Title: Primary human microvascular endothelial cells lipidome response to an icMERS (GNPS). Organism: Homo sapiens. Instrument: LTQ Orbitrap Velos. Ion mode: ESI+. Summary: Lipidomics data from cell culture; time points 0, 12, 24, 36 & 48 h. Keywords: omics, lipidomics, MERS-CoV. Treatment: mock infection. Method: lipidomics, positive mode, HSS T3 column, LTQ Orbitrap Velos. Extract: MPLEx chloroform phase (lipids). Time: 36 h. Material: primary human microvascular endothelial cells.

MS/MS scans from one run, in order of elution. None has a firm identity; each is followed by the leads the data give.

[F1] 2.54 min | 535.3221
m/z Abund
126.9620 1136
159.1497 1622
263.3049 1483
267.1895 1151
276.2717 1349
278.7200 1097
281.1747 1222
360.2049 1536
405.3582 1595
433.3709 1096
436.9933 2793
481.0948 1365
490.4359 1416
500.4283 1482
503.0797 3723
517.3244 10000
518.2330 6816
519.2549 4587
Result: Low-mass fragments fit 159.1497 C8H19N2O+. No formula scored well. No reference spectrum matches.

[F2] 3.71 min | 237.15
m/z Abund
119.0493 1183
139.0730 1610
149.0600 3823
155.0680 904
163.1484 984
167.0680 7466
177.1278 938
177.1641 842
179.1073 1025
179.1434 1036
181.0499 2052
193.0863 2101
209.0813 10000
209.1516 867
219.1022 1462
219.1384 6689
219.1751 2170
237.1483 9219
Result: Low-mass fragments fit 163.1484 C12H19+. No formula scored well. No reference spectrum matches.

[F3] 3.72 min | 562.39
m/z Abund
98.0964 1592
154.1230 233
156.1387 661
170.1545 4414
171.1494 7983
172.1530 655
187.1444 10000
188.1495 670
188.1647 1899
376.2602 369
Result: Low-mass fragments fit 171.1494 C9H19N2O+, 170.1545 C10H20NO+, 156.1387 C9H18NO+, 98.0964 C6H12N+. No formula scored well. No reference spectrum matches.

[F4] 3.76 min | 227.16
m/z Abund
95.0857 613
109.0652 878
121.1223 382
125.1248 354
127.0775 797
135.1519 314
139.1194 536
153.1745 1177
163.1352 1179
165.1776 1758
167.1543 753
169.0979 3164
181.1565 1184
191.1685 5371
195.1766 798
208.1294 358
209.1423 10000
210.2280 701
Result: No formula scored well. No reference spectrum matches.

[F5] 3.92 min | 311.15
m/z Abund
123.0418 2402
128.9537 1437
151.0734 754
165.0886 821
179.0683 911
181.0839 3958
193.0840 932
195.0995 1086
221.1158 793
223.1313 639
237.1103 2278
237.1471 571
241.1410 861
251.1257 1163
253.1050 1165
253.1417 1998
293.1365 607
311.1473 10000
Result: No formula scored well. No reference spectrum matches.

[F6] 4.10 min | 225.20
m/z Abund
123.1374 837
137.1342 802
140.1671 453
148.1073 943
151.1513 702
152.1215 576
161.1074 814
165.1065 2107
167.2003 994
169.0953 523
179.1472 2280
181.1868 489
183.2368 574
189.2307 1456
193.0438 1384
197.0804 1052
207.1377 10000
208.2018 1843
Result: No formula scored well. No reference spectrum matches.

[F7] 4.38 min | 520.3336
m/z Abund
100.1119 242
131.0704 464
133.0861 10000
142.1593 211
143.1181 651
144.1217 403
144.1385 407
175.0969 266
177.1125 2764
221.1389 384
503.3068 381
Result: Low-mass fragments fit 143.1181 C7H15N2O+, 133.0861 C6H13O3+. No formula scored well. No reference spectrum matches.

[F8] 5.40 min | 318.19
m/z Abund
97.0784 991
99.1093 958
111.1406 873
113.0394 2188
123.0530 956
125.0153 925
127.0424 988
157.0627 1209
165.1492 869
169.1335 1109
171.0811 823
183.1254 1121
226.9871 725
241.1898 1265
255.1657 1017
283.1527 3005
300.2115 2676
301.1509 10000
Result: Low-mass fragments fit 113.0394 C9H5+. No formula scored well. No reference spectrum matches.

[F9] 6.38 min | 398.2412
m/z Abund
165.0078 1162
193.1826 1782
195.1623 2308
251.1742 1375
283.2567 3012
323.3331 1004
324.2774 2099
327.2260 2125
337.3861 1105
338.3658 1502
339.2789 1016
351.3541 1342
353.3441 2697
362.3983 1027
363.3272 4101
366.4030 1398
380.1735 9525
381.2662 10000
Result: No formula scored well. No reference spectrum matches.

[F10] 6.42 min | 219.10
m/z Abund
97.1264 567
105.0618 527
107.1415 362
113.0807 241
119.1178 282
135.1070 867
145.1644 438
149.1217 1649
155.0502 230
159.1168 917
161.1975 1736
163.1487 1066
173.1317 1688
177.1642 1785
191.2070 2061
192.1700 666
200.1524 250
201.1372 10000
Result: Low-mass fragments fit 159.1168 C12H15+. No formula scored well. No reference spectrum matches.

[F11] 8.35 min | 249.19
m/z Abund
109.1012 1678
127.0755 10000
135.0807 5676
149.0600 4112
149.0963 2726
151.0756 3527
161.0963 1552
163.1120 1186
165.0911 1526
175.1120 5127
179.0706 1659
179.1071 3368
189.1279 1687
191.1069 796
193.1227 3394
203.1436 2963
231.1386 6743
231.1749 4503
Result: No formula scored well. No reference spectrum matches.

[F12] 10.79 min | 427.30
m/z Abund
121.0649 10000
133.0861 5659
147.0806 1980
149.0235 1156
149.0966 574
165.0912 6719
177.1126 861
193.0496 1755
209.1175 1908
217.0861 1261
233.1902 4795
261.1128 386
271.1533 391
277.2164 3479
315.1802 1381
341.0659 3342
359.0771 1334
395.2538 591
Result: Low-mass fragments fit 149.0966 C10H13O+, 133.0861 C6H13O3+. No formula scored well. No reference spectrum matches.

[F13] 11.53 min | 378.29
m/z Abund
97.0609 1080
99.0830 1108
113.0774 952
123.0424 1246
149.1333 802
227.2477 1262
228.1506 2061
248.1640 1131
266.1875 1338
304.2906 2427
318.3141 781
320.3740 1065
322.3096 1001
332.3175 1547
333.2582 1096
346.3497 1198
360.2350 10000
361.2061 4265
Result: Low-mass fragments fit 149.1333 C11H17+. No formula scored well. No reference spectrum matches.

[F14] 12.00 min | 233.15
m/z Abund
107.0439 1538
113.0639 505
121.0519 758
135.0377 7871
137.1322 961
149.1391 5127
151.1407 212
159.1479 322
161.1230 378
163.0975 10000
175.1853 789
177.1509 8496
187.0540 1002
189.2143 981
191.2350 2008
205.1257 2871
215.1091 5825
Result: Low-mass fragments fit 137.1322 C10H17+. No formula scored well. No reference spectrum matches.

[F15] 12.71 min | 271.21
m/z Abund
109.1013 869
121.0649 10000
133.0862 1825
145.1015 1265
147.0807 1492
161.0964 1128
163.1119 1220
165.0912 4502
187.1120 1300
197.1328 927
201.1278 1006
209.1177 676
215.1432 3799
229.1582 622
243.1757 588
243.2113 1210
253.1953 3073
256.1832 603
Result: Low-mass fragments fit 109.1013 C8H13+. No formula scored well. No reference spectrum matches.
